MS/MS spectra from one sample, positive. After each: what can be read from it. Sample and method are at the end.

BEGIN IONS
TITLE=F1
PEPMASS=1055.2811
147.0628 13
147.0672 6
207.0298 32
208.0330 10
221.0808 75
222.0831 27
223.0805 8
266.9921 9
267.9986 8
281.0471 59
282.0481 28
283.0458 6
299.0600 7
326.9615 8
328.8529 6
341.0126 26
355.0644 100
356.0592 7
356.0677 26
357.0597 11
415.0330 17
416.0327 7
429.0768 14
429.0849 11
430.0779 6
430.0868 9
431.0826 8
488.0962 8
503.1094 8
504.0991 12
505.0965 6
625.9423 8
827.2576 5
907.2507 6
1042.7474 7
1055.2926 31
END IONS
Reads as siloxane background ion. (p = 0.95). Eluted at 17.9 min. Energy setting: 15.

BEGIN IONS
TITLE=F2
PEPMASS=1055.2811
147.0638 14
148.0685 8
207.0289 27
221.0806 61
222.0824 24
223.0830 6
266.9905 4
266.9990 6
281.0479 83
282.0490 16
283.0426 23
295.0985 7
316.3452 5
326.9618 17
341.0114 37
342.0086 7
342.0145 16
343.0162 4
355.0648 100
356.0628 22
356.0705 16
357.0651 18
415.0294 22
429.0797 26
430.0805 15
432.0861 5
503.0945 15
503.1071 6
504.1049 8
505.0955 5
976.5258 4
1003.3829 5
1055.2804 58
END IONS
Reads as siloxane background ion. This scan alone may not settle the call. (p = 0.93). Eluted at 17.9 min. Energy setting: 15.

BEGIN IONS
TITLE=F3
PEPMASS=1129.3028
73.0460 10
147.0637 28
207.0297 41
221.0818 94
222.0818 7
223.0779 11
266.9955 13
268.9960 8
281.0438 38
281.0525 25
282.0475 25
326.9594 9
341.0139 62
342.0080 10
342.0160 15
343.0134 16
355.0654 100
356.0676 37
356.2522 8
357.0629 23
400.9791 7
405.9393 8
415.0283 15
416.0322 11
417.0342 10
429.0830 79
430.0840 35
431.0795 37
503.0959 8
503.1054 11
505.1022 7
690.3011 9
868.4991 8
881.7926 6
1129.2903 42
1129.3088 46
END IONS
Reads as siloxane background ion. This scan alone may not settle the call. (p = 0.93). Eluted at 17.9 min. Energy setting: 15.

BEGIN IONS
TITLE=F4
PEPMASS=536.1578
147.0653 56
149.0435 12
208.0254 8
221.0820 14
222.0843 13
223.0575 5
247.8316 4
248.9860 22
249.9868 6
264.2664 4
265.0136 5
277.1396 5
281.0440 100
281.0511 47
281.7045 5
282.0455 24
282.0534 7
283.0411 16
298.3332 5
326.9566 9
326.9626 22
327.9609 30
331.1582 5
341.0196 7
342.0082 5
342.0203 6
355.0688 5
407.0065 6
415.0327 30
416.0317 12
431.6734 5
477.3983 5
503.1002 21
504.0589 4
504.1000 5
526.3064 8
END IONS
Reads as siloxane background ion. This scan alone may not settle the call. (p = 0.91). Eluted at 17.9 min. Energy setting: 15.

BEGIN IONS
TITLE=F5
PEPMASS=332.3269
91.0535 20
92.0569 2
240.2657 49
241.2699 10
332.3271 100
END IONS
[M]+ of C23H42N; probably Benzyl-dimethyl-tetradecylammonium, CCCCCCCCCCCCCC[N+](C)(C)Cc1ccccc1 or a near isomer. This scan alone may not settle the call. (p = 0.89). Eluted at 17.9 min. Energy setting: 15.
Chance of each structure for C23H42N [M]+: Benzyl-dimethyl-tetradecylammonium, CCCCCCCCCCCCCC[N+](C)(C)Cc1ccccc1: 89% | not listed: 11%
Peaks: m/z 91.0535 C7H7+ | m/z 240.2657 C16H34N+ (C7H8 lost) | m/z 332.3271 C23H42N+ precursor

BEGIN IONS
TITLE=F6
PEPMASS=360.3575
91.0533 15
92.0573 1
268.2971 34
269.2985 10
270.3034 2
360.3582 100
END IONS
Tentative formulas, best first: C25H46N+ (score 0.15, explains 46%). Eluted at 17.9 min. Energy setting: 15.

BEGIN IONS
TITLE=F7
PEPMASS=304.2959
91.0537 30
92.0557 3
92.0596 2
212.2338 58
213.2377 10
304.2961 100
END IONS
The ion is C21H38N+. This scan alone may not settle the call. Eluted at 17.9 min. Energy setting: 15.

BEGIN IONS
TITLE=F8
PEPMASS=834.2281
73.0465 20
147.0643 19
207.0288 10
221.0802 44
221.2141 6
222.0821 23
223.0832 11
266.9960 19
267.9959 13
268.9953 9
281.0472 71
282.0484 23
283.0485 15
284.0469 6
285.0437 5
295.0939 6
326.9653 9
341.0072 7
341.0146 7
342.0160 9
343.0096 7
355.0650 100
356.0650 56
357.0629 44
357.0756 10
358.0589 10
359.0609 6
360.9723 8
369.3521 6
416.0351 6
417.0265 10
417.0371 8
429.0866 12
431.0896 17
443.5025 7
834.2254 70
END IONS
Reads as siloxane background ion. This scan alone may not settle the call. (p = 0.92). Eluted at 17.9 min. Energy setting: 15.

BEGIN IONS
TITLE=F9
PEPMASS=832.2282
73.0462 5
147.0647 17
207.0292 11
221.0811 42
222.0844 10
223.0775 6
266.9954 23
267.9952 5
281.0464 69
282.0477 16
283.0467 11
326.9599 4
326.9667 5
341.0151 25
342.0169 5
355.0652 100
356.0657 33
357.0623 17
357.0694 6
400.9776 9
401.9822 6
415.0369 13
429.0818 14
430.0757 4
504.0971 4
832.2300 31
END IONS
Reads as siloxane background ion. (p = 0.95). Eluted at 17.9 min. Energy setting: 15.

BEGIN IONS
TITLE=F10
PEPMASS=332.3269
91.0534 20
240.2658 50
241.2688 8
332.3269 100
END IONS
[M]+ of C23H42N: Benzyl-dimethyl-tetradecylammonium, CCCCCCCCCCCCCC[N+](C)(C)Cc1ccccc1, or an isomer much like it. This scan alone may not settle the call. (p = 0.90). Eluted at 17.9 min. Energy setting: 15.
Chance of each structure for C23H42N [M]+: Benzyl-dimethyl-tetradecylammonium, CCCCCCCCCCCCCC[N+](C)(C)Cc1ccccc1: 90% | not listed: 10%
Peaks: m/z 91.0534 C7H7+ | m/z 240.2658 C16H34N+ (C7H8 lost) | m/z 332.3269 C23H42N+ precursor

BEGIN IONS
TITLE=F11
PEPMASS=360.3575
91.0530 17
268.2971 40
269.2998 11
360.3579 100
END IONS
[M]+ of C25H46N; probably Cetalkonium, CCCCCCCCCCCCCCCC[N+](C)(C)Cc1ccccc1 or a near isomer. Likely class: Benzene and substituted derivatives. (p = 0.80). Eluted at 17.9 min. Energy setting: 15.
Chance of each structure for C25H46N [M]+: Cetalkonium, CCCCCCCCCCCCCCCC[N+](C)(C)Cc1ccccc1: 80% | not listed: 20%
Peaks: m/z 91.0530 C7H7+ | m/z 268.2971 C18H38N+ (C7H8 lost) | m/z 360.3579 C25H46N+ precursor

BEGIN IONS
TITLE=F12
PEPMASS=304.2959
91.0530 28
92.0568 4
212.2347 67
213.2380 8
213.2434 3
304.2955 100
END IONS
[M]+ of C21H38N; probably Benzododecinium, CCCCCCCCCCCC[N+](C)(C)Cc1ccccc1 or a near isomer. This scan alone may not settle the call. (p = 0.88). Eluted at 17.9 min. Energy setting: 15.
Chance of each structure for C21H38N [M]+: Benzododecinium, CCCCCCCCCCCC[N+](C)(C)Cc1ccccc1: 88% | not listed: 12%
Peaks: m/z 91.0530 C7H7+ | m/z 212.2347 C14H30N+ (C7H8 lost) | m/z 304.2955 C21H38N+ precursor

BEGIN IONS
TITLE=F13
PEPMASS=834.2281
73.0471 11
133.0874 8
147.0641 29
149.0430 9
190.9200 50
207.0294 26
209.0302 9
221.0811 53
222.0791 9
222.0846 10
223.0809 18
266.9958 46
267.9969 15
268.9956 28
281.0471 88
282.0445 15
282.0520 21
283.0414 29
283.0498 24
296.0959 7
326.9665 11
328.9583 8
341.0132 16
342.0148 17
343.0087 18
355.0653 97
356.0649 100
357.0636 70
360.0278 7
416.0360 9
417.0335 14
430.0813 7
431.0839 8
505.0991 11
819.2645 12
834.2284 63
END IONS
Reads as siloxane background ion. This scan alone may not settle the call. (p = 0.92). Eluted at 17.9 min. Energy setting: 15.

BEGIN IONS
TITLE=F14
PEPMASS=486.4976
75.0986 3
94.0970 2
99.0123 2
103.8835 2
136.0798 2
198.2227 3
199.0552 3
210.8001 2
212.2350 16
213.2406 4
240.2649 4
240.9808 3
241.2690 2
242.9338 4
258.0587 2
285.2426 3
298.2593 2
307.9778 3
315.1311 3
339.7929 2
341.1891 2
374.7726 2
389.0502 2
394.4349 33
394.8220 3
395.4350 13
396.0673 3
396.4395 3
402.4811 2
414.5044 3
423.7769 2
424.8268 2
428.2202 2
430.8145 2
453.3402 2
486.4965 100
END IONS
Tentative composition C34H64N+. This scan alone may not settle the call. (p = 0.72). Eluted at 18.0 min. Energy setting: 15.
Chance of each structure for C34H64N [M]+: benzyl-methyl-di(tridecyl)azanium, CCCCCCCCCCCCC[N+](C)(CCCCCCCCCCCCC)Cc1ccccc1: 5% | benzyl-dimethyl-pentacosylazanium, CCCCCCCCCCCCCCCCCCCCCCCCC[N+](C)(C)Cc1ccccc1: 5% | benzyl-tri(nonyl)azanium, CCCCCCCCC[N+](CCCCCCCCC)(CCCCCCCCC)Cc1ccccc1: 3% | not listed: 87%
Peaks: m/z 198.2227 C13H28N+ | m/z 212.2350 C14H30N+ | m/z 240.2649 C16H34N+ | m/z 394.4349 C27H56N+ (C7H8 lost) | m/z 486.4965 C34H64N+ precursor

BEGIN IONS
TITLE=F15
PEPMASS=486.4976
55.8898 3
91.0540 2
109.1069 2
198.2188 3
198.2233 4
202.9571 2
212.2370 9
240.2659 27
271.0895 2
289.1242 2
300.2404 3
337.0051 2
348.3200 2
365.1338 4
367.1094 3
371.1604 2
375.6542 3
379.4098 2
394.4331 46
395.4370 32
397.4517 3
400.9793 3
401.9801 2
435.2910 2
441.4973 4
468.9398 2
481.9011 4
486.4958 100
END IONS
Tentative composition C34H64N+. This scan alone may not settle the call. Eluted at 18.0 min. Energy setting: 15.

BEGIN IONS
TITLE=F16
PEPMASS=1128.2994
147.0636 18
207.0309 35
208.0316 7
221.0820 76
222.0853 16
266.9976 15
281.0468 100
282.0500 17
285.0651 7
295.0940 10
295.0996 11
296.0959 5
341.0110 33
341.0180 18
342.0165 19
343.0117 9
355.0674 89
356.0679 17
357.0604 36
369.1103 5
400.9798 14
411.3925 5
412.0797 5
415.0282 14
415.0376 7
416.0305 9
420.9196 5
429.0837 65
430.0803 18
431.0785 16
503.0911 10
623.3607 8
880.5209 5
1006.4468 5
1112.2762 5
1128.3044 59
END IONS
Reads as siloxane background ion. (p = 0.95). Eluted at 18.0 min. Energy setting: 15.

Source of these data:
Instrument: Waters SYNAPT G2-S
